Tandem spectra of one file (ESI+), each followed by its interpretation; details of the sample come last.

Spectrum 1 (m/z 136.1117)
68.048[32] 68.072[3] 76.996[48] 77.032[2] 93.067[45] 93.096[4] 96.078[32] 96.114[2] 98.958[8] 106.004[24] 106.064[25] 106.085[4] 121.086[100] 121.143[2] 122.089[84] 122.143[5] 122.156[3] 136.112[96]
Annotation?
Ion formula C9H14N+; adduct and structure open. Some main peaks are unassigned, so the spectrum may be mixed. RT 18.2 min.

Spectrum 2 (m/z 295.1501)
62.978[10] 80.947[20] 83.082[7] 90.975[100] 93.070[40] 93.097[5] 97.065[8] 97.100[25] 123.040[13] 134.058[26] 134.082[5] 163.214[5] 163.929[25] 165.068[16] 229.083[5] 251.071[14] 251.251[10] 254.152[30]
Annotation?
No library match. Formula: undetermined. RT 18.2 min.

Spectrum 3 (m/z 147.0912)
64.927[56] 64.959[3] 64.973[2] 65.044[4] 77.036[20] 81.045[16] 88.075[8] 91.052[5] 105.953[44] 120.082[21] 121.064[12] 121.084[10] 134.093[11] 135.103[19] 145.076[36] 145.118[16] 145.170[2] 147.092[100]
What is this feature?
Best ion formula, uncertain: C9H11N2+. Some main peaks are unassigned, so the spectrum may be mixed. RT 17.8 min.

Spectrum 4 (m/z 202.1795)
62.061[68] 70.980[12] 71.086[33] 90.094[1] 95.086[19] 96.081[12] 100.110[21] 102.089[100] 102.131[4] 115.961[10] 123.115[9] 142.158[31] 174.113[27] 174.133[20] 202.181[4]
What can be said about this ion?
Ion formula C11H24NO2+; adduct and structure open. Some main peaks are unassigned, so the spectrum may be mixed. RT 18.1 min.

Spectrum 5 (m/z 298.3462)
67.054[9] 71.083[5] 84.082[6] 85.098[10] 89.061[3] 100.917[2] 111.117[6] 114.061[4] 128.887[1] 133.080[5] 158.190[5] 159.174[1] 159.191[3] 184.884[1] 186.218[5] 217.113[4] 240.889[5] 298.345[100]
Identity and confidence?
Best ion formula, uncertain: C20H44N+. RT 18.4 min.

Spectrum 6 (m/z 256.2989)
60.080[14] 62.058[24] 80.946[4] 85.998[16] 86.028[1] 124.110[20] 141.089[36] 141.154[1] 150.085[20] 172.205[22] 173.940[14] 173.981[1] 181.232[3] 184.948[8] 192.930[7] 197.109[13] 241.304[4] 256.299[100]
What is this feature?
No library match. Formula: undetermined. RT 18.3 min.

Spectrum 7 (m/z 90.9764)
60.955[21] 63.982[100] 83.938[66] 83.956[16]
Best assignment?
Likely inorganic or metal-containing ion. Estimated probability 0.65. RT 18.2 min.

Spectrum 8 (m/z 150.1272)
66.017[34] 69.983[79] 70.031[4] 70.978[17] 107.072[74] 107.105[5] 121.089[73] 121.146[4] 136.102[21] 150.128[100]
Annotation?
Ion formula C10H16N+; adduct and structure open. RT 17.7 min.

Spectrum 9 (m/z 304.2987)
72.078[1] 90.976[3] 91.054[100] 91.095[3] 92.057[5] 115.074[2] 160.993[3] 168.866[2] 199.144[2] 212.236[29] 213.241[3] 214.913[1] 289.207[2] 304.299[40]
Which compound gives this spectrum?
Benzododecinium, CCCCCCCCCCCC[N+](C)(C)Cc1ccccc1 or a close isomer (C21H38N, [M]+). Likely class: Benzene and substituted derivatives. This scan alone may not settle the call. Estimated probability 0.90. RT 17.9 min.
Assigned peaks: 304.299 = C21H38N+ (precursor) | 212.236 = C14H30N+ | 91.054 = C7H7+
Structure candidates for C21H38N [M]+, most likely first: Benzododecinium, CCCCCCCCCCCC[N+](C)(C)Cc1ccccc1 90% | something else 10%

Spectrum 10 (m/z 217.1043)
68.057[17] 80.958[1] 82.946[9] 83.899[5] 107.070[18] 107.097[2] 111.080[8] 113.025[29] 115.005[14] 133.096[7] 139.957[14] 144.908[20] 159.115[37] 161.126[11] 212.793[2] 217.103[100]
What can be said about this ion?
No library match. Formula: undetermined. RT 17.7 min.

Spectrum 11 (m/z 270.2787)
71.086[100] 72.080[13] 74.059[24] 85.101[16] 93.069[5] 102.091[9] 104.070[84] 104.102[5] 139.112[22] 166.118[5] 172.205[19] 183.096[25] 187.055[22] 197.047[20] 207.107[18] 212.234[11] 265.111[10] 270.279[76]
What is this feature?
C17H36NO+; most likely C17H35NO as [M+H]+. No structure assigned. RT 18.0 min.

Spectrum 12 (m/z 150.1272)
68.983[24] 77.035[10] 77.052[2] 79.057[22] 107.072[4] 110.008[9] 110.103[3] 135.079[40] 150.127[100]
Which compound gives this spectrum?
Best ion formula, uncertain: C10H16N+. RT 18.2 min.

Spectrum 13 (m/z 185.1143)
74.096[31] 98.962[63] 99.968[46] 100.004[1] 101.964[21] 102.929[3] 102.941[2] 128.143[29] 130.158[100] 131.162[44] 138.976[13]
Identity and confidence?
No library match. Formula: undetermined. RT 18.1 min.

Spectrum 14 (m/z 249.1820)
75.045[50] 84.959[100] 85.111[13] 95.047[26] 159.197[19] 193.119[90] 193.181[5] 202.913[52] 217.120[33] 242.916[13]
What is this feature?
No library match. Formula: undetermined. Neutral losses: C4H8 to 193.119. RT 18.3 min.

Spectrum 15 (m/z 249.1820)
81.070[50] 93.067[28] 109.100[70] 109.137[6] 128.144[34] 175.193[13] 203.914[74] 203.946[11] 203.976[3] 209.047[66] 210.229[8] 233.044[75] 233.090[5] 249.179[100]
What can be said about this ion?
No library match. Formula: undetermined. RT 17.7 min.

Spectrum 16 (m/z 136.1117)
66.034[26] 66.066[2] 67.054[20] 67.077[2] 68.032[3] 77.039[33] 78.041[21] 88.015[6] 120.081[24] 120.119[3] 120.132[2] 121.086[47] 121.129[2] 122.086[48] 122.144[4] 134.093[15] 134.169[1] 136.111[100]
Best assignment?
Ion formula C9H14N+; adduct and structure open. This scan alone may not settle the call. RT 17.7 min.

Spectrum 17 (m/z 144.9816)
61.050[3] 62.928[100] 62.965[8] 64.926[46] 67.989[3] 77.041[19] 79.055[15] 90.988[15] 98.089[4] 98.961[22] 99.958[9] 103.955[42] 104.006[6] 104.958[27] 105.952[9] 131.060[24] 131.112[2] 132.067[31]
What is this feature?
Likely inorganic or metal-containing ion. Estimated probability 0.80. RT 17.9 min.

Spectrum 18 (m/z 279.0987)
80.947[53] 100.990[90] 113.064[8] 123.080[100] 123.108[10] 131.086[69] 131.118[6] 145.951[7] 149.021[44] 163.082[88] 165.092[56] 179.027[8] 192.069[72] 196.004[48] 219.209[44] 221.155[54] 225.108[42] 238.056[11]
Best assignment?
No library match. Formula: undetermined. RT 17.7 min.

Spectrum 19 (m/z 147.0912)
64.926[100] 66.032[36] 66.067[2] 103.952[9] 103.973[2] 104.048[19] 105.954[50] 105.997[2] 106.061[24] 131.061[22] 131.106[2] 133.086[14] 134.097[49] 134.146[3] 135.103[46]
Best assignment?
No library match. Formula: undetermined. RT 18.3 min.

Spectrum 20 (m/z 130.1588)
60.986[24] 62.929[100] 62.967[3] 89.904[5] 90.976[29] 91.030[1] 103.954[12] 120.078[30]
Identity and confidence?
Best ion formula, uncertain: C8H20N+. Some main peaks are unassigned, so the spectrum may be mixed. RT 17.8 min.

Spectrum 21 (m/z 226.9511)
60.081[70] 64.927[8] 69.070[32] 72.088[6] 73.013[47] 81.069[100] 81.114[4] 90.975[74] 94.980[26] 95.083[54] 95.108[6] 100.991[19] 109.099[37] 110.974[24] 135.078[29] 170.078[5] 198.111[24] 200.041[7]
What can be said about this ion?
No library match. Formula: undetermined. RT 18.0 min.

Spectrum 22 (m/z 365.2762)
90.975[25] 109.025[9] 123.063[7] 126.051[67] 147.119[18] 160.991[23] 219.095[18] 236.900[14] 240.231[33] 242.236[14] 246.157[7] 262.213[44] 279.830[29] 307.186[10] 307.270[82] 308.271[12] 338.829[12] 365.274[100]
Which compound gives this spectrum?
Likely Lauramidopropyl betaine, CCCCCCCCCCCC(=O)NCCC[N+](C)(C)CC(=O)[O-] or a close isomer (C19H38N2O3, [M+Na]+). RT 18.0 min.

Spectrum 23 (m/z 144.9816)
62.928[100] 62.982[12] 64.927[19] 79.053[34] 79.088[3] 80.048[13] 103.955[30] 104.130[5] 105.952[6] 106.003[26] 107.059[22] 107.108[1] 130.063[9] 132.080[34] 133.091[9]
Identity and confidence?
Likely inorganic or metal-containing ion. This scan alone may not settle the call. Estimated probability 0.76. RT 18.4 min.

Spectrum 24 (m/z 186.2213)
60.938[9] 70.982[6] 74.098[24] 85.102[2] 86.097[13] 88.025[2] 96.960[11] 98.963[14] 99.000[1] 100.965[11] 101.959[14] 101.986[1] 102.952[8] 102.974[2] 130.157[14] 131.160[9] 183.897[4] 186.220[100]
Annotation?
Ion formula C12H28N+; adduct and structure open. RT 18.0 min.

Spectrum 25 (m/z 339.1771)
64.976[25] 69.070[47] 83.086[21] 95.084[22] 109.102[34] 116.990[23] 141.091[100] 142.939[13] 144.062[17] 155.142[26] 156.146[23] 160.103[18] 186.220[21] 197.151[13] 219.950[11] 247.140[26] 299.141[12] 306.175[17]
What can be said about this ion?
Best ion formula, uncertain: C16H28NaO6+. Estimated probability 0.60. RT 18.3 min.
Assigned peaks: 197.151 = C10H22NaO2+ | 155.142 = C10H19O+ | 141.091 = C8H13O2+ | 109.102 = C8H13+ | 83.086 = C6H11+ | 69.070 = C5H9+

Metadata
Species: Homo sapiens
Instrument: 6540 Q-TOF LC/MS
Study design: Human MAIT cells from healthy donors were stimulated for 16 h with cytokines (IL-12/IL-18), anti-CD3/CD28 antibodies or both, and compared with unstimulated cells. The study asks how TCR-dependent and TCR-independent stimulation change the intracellular metabolome.
Run details: material: MAIT cells (CD161+ TCR Va7.2+), intracellular extract; treatment: anti-CD3/CD28 antibodies; time: 16 h
Study: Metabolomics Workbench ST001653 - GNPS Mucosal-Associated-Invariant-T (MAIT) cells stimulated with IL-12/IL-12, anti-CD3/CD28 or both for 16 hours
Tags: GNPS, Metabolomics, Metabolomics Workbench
